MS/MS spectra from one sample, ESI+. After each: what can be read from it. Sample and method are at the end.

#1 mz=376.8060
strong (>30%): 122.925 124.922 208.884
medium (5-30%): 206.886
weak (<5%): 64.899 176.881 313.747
Reads as inorganic or metal-containing ion. RT = 1.5 min

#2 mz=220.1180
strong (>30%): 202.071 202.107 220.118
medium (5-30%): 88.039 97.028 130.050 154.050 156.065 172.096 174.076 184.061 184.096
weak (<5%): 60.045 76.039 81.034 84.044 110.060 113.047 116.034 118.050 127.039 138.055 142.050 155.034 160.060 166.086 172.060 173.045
C9H18NO5+; most likely C9H17NO5 as [M+H]+. No structure assigned. RT = 1.6 min.
Fragment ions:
220.118 precursor
202.107 C9H16NO4+
184.096 C9H14NO3+
174.076 C7H12NO4+
172.096 C8H14NO3+
172.060 C7H10NO4+
166.086 C9H12NO2+
160.060 C6H10NO4+
156.065 C7H10NO3+
154.050 C7H8NO3+
142.050 C6H8NO3+
138.055 C7H8NO2+
130.050 C5H8NO3+
127.039 C6H7O3+
118.050 C4H8NO3+
116.034 C4H6NO3+
97.028 C5H5O2+
88.039 C3H6NO2+
84.044 C4H6NO+
81.034 C5H5O+
76.039 C2H6NO2+
60.045 C2H6NO+

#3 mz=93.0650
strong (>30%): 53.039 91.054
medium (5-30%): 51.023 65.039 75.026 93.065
Unassigned. RT = 1.5 min

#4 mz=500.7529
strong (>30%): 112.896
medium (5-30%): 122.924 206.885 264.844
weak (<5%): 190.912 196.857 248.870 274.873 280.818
Reads as inorganic or metal-containing ion. RT = 1.5 min

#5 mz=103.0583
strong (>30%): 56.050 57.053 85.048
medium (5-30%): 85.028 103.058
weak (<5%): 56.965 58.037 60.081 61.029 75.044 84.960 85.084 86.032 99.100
The ion is C4H8NO2+. The selected precursor is its M+1 isotope peak. RT = 1.6 min

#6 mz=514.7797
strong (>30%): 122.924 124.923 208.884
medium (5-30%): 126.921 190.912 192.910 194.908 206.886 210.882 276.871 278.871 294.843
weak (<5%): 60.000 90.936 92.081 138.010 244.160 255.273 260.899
Reads as inorganic or metal-containing ion. RT = 1.4 min

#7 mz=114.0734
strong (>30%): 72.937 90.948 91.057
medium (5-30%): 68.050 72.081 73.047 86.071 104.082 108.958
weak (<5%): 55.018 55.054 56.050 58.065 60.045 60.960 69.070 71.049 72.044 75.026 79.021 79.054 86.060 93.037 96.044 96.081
Unknown. RT = 1.6 min

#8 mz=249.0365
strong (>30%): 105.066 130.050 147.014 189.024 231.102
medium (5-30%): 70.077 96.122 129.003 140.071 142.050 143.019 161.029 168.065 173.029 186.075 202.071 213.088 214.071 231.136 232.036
Fragments with one fitting formula: 130.050 C5H8NO3+, 105.066 C3H9N2O2+. RT = 1.6 min

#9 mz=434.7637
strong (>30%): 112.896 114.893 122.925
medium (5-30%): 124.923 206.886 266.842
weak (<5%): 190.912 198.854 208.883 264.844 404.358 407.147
Reads as inorganic or metal-containing ion. RT = 1.5 min

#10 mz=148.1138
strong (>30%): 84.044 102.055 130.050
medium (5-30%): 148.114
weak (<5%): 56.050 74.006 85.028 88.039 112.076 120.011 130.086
No annotation. RT = 1.6 min

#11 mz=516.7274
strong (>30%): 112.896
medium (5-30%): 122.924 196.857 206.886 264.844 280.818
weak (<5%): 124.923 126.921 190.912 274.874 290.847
Reads as inorganic or metal-containing ion. RT = 1.5 min

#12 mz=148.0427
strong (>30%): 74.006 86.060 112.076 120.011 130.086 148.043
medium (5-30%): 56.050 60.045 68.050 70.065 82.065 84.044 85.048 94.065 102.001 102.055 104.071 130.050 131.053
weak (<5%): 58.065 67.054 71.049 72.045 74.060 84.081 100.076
The ion is C5H10NO2S+. A better scan would help confirm this. RT = 1.5 min.
Possible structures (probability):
thiomorpholine-3-carboxylic acid, O=C(O)C1CSCCN1 as [M+H]+ 0.17
Hydroxyethylcysteine, NC(CSCCO)C(=O)O as [M+H-H2O]+ 0.13
not listed 0.70
Fragment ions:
148.043 precursor
120.011 C3H6NO2S+
104.071 C4H10NO2+
102.055 C4H8NO2+
102.001 C3H4NOS+
86.060 C4H8NO+
84.081 C5H10N+
84.044 C4H6NO+
82.065 C5H8N+
74.006 C2H4NS+
70.065 C4H8N+
68.050 C4H6N+
60.045 C2H6NO+
56.050 C3H6N+

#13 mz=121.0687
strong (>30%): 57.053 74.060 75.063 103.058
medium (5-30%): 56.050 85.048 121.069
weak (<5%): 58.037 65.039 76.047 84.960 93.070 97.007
The ion is C4H10NO3+. The selected precursor is its M+1 isotope peak. RT = 1.6 min

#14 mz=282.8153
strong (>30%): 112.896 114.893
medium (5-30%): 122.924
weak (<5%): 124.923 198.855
Reads as inorganic or metal-containing ion. RT = 1.5 min

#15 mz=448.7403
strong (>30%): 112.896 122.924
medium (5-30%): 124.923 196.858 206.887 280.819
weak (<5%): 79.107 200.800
Reads as inorganic or metal-containing ion. RT = 1.5 min

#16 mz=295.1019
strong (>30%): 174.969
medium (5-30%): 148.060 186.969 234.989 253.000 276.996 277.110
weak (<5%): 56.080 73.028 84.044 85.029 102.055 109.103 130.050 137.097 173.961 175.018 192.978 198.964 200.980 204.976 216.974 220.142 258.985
The ion is C11H19O9+. Another ion of the same compound would help confirm this. Some main peaks are unassigned, so the spectrum may be mixed. RT = 1.6 min

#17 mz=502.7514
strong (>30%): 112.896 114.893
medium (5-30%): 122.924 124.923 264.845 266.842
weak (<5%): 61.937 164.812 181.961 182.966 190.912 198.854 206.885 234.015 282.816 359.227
Reads as inorganic or metal-containing ion. RT = 1.5 min

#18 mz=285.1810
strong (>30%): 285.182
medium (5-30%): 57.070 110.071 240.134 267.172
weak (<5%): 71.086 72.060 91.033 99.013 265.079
Best ion formula, uncertain: C14H25N2O4+. A better scan would help confirm this. RT = 1.5 min

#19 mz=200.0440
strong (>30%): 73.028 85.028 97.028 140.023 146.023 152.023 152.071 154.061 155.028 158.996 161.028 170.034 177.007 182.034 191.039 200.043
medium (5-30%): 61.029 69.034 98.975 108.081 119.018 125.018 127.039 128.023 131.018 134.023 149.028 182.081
Losses from the precursor: H2O to 182.034, CH2O to 170.034, C2H4O2 to 140.023. Fragments with one fitting formula: 127.039 C6H7O3+, 97.028 C5H5O2+, 69.034 C4H5O+, 61.029 C2H5O2+. RT = 1.6 min

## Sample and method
Organism: Homo sapiens
Preparation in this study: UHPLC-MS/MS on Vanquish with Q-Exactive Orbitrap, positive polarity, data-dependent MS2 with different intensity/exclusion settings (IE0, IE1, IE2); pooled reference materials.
Material: stool
Method: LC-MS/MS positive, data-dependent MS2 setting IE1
Extract: lyophilized
Treatment: vegan diet
Project: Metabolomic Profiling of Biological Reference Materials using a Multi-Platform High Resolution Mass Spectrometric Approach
